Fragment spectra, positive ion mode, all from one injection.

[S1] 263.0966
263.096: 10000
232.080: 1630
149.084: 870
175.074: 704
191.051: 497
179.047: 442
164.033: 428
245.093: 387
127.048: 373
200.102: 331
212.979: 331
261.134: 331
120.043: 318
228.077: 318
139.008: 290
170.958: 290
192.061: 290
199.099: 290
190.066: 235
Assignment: Tentative composition C12H15N4OS+. It comes off at 2.3 min.

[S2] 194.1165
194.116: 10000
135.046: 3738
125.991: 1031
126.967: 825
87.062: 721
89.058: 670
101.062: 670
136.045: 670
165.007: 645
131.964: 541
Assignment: Tentative composition C11H16NO2+. This scan alone may not settle the call. It comes off at 2.1 min.

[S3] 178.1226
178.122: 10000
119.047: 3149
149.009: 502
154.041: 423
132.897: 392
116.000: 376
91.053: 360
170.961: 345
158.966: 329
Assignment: Composition C11H16NO+; not identified further. This scan alone may not settle the call. It comes off at 2.1 min.

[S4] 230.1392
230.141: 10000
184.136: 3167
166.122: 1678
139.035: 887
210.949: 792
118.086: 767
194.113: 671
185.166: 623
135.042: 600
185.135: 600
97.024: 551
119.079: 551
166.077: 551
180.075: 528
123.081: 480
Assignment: Neutral losses: CH2O2 + H2O to 166.122. Small ions: 118.086 C5H12NO2+. It comes off at 2.3 min.

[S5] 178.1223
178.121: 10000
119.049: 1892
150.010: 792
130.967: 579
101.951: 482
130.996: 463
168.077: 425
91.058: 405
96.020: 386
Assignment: Composition C11H16NO+; not identified further. It comes off at 2.0 min.

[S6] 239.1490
239.150: 10000 (C10H23O6+ (precursor))
89.059: 9438 (C4H9O2+ loss of C6H14O4)
133.086: 4438
177.109: 1121
153.097: 864
195.131: 864
139.011: 748
159.072: 724
90.060: 654
87.045: 584 (C4H7O2+ loss of C6H16O4)
174.096: 584
119.083: 561
191.084: 561
193.138: 537
196.130: 514
225.068: 421
230.874: 421
Assignment: [M+H]+ of C10H22O6; best candidate, uncertain: pentaethylene glycol, OCCOCCOCCOCCOCCO. It comes off at 2.4 min.
Ranked candidates for C10H22O6 [M+H]+: pentaethylene glycol, OCCOCCOCCOCCOCCO, p=0.56 | none of these, p=0.44

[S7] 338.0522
189.026: 10000 (C5H9N4S2+ loss of C3H7N3O2S)
259.081: 6934
155.039: 2021 (C5H7N4S+ loss of C3H9N3O2S2)
190.032: 1182
261.077: 1128
338.050: 1020 (C8H16N7O2S3+ (precursor))
138.012: 623 (C5H4N3S+)
260.087: 587
260.029: 541
188.916: 469
256.129: 424
320.146: 406
291.123: 397
336.179: 397
308.184: 352
324.376: 325
257.087: 316
314.130: 298
157.035: 262
194.079: 262
280.052: 253
162.973: 244
101.070: 235
191.029: 235
261.114: 235
262.076: 235
113.008: 226
130.081: 217
Assignment: [M+H]+ of C8H15N7O2S3; best candidate, uncertain: famotidine, NC(N)=Nc1nc(CSCCC(N)=NS(N)(=O)=O)cs1. This scan alone may not settle the call. It comes off at 2.3 min.
Ranked candidates for C8H15N7O2S3 [M+H]+: famotidine, NC(N)=Nc1nc(CSCCC(N)=NS(N)(=O)=O)cs1, p=0.57 | none of these, p=0.43

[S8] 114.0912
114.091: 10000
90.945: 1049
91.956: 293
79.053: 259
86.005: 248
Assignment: Composition C6H12NO+; not identified further. It comes off at 2.3 min.

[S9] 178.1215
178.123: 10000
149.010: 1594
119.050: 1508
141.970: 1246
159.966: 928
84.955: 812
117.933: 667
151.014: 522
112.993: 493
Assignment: Tentative composition C11H16NO+. This scan alone may not settle the call. It comes off at 2.0 min.

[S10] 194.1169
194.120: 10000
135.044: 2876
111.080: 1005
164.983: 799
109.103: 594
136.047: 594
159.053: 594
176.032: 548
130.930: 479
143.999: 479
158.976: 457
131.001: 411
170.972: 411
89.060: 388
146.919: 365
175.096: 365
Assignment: Neutral losses: C3H9N to 135.044. Small ions: 89.060 C4H9O2+. Ranked ion formulas (unconfirmed): C11H16NO2+ 0.13. It comes off at 2.1 min.

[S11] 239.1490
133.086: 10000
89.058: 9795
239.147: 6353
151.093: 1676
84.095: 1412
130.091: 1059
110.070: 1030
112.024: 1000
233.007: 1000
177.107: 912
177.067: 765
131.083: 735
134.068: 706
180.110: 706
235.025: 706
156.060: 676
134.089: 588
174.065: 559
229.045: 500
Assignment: [M+H]+ of C10H22O6; best candidate, uncertain: pentaethylene glycol, OCCOCCOCCOCCOCCO. It comes off at 2.4 min.

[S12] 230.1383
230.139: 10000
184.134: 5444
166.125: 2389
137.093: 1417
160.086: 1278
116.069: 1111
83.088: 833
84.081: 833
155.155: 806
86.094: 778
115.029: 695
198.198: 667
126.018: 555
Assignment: Tentative composition C11H20NO4+. This scan alone may not settle the call. It comes off at 2.4 min.

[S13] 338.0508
189.028: 10000
259.078: 6548 (C8H15N6S2+ loss of HNO2S)
113.016: 1210 (C4H5N2S+)
150.062: 1151
155.039: 1091
190.024: 1003
213.106: 974
187.048: 914
252.080: 914
161.031: 856
292.159: 856
320.128: 826
271.060: 797
206.075: 767
205.103: 737
283.966: 737
307.974: 737
131.081: 649 (C5H11N2O2+)
84.081: 620
275.164: 620
122.074: 590 (C3H12N3S+)
290.012: 590
261.128: 531
118.090: 472
209.000: 472
256.972: 472 (C6H5N6S3+ loss of C2H11NO2)
Assignment: [M+H]+ of C8H15N7O2S3; best candidate, uncertain: famotidine, NC(N)=Nc1nc(CSCCC(N)=NS(N)(=O)=O)cs1. It comes off at 2.3 min.
Ranked candidates for C8H15N7O2S3 [M+H]+: famotidine, NC(N)=Nc1nc(CSCCC(N)=NS(N)(=O)=O)cs1, p=0.61 | none of these, p=0.39

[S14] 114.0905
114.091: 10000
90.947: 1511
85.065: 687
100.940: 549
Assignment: Composition C6H12NO+; not identified further. This scan alone may not settle the call. It comes off at 2.3 min.

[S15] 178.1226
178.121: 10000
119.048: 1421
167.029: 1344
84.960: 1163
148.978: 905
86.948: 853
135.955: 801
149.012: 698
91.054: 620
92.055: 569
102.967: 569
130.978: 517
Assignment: Tentative composition C11H16NO+. It comes off at 1.8 min.

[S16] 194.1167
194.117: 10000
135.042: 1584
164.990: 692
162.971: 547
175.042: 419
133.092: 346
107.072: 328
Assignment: Tentative composition C11H16NO2+. This scan alone may not settle the call. It comes off at 2.1 min.

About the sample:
Species: Homo sapiens
Mass spectrometer: maXis
Study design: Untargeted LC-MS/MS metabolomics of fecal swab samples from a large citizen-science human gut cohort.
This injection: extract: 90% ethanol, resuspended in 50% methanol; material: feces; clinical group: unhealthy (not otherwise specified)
Dataset: AmericanGut3K dataset
